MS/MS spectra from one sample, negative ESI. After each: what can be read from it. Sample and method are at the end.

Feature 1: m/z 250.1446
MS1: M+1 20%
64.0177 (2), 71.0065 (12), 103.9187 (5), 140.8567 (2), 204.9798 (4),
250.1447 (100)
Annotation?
Reads as inorganic or metal-containing ion. A better scan would help confirm this. Confidence 0.78. Eluted at 4.9 min. CE 21.5.

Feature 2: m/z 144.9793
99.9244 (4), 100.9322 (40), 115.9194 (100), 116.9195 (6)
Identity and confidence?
Reads as inorganic or metal-containing ion. Confidence 0.80. The spectrum may be mixed. Eluted at 4.9 min. CE 21.5.

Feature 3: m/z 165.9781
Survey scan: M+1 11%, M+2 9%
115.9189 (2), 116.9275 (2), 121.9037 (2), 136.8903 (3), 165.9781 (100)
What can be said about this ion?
Reads as inorganic or metal-containing ion. Confidence 0.80. Eluted at 4.9 min. CE 21.5.

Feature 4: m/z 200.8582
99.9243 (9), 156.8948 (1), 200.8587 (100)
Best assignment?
Reads as inorganic or metal-containing ion. A better scan would help confirm this. Confidence 0.78. Eluted at 4.9 min. CE 21.5.

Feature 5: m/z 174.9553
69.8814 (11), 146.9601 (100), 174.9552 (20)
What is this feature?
Reads as inorganic or metal-containing ion. A better scan would help confirm this. Confidence 0.78. Eluted at 4.9 min. CE 21.5.

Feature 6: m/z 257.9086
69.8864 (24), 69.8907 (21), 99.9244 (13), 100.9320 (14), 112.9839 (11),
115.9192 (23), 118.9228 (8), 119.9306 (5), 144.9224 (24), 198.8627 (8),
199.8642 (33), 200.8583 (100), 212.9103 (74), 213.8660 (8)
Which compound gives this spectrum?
Reads as inorganic or metal-containing ion. Confidence 0.80. Eluted at 4.9 min. CE 21.5.

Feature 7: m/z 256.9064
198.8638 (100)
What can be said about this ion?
Reads as inorganic or metal-containing ion. A better scan would help confirm this. Confidence 0.78. Eluted at 4.9 min. CE 21.5.

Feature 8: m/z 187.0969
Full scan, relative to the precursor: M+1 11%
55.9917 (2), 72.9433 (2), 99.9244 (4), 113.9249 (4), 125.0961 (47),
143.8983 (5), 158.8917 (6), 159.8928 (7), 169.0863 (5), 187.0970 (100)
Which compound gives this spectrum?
Reads as inorganic or metal-containing ion. A better scan would help confirm this. Confidence 0.78. Eluted at 4.9 min. CE 21.5.

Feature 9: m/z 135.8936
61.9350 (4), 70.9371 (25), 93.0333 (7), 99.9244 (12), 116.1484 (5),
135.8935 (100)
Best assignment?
Reads as inorganic or metal-containing ion. Confidence 0.65. Eluted at 4.9 min. CE 21.5.

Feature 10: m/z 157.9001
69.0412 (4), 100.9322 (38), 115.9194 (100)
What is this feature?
Reads as inorganic or metal-containing ion. Confidence 0.80. Eluted at 4.9 min. CE 21.5.

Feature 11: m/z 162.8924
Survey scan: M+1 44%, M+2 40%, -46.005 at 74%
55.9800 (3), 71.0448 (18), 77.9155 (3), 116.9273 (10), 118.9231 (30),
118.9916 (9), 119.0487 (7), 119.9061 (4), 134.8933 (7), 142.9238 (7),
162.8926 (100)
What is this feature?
Reads as inorganic or metal-containing ion. A better scan would help confirm this. Confidence 0.78. Eluted at 5.0 min. CE 21.5.

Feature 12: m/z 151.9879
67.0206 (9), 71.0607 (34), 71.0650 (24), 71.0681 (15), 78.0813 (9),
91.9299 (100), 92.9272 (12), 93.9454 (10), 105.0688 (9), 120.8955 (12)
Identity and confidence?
Reads as inorganic or metal-containing ion. Confidence 0.80. Eluted at 5.0 min. CE 21.5.

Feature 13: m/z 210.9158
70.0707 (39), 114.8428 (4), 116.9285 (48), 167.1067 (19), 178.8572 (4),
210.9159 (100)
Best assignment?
Reads as inorganic or metal-containing ion. A better scan would help confirm this. Confidence 0.78. Eluted at 5.0 min. CE 21.5.

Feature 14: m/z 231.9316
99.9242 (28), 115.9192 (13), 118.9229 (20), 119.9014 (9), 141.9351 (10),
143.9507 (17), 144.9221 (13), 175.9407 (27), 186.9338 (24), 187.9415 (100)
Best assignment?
Reads as inorganic or metal-containing ion. Confidence 0.80. Eluted at 5.0 min. CE 21.5.

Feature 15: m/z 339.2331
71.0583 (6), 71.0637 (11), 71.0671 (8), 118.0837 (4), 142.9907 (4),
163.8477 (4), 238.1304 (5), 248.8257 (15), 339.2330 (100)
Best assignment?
Composition C23H31O2-; not identified further. A better scan would help confirm this. Eluted at 5.0 min. CE 21.5.

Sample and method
Sample origin: Solanum lycopersicum
Instrument: Thermo Q Exactive Plus Orbitrap
Sample: treatment: control (no waterlogging); strain: Moneymaker; material: roots; extract: isopropanol/chloroform/methanol lipid extraction; method: C30 reversed phase, negative mode; chromatography: Reversed phase; Thermo Accucore C30 (150 x 2.1mm,2.6um)
Project: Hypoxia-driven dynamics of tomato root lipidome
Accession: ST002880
